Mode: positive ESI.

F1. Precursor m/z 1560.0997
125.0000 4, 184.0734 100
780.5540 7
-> Lipid PC 36:5 (C44H78NO8P, [2M+H]+); chains and positions are not fixed. Another ion of the same compound would help confirm this. (p = 0.92). Elutes at 8.8 min.
Peak assignments: 125.0000 C2H6O4P+; 184.0734 C5H15NO4P+

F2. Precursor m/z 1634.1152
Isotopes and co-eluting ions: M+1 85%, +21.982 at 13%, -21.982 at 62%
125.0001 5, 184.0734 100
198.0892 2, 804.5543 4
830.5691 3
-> Probably PC 38:6, C46H80NO8P, as [2M+Na]+. Another ion of the same compound would help confirm this. (p = 0.73). Elutes at 8.7 min.

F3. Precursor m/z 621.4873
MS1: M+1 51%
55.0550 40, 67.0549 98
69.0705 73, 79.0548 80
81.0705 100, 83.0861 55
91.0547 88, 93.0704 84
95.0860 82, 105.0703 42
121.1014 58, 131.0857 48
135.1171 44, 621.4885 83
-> Tentative composition C41H65O4+. (p = 0.58). Elutes at 8.8 min.
Peak assignments: 55.0550 C4H7+; 67.0549 C5H7+; 69.0705 C5H9+; 79.0548 C6H7+; 81.0705 C6H9+; 83.0861 C6H11+; 91.0547 C7H7+; 93.0704 C7H9+; 95.0860 C7H11+; 105.0703 C8H9+; 121.1014 C9H13+; 131.0857 C10H11+; 135.1171 C10H15+; 621.4885 precursor

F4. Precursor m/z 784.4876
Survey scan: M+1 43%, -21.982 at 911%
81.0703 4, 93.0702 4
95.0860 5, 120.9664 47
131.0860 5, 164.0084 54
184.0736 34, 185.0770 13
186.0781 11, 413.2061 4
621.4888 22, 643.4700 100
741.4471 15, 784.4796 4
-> Tentative composition C43H72NNaO8P+. Elutes at 8.8 min.

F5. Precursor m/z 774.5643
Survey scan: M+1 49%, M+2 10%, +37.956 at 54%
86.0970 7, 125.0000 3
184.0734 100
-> Probably PC 34:2;O, C42H80NO9P, as [M+H]+. (p = 0.86). Elutes at 8.8 min.
Peak assignments: 86.0970 C5H12N+; 184.0734 C5H15NO4P+

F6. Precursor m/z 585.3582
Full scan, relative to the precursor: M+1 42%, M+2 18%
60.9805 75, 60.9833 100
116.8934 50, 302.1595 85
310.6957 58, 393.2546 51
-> Ion formula C30H58KO6S+; adduct and structure open. Another ion of the same compound would help confirm this. Much of the strong signal is not assigned to this ion. Elutes at 8.7 min.

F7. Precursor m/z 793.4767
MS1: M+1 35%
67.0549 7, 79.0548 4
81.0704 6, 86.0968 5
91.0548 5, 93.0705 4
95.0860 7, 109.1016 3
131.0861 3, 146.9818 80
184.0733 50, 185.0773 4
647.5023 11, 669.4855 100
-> Fragments with one fitting formula: 95.0860 C7H11+, 81.0704 C6H9+, 67.0549 C5H7+. No confident formula. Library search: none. Elutes at 8.7 min.

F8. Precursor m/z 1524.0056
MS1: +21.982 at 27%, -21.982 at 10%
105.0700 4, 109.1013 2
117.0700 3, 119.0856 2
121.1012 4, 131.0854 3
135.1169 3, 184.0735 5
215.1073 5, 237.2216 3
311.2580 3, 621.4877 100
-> Tentative composition C86H145N2O16P2+. Another ion of the same compound would help confirm this. Much of the strong signal is not assigned to this ion. Elutes at 8.8 min.

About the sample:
Organism or sample type: Mus musculus
Acquired on: Thermo Q Exactive HF-X Orbitrap
Material: liver
Genotype: p53 K316P mutant
Extract: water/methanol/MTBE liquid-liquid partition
Strain: C57BL/6J
Method: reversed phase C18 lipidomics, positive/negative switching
Sample metadata: experimental factor(s): p53 K316P m/m
Project: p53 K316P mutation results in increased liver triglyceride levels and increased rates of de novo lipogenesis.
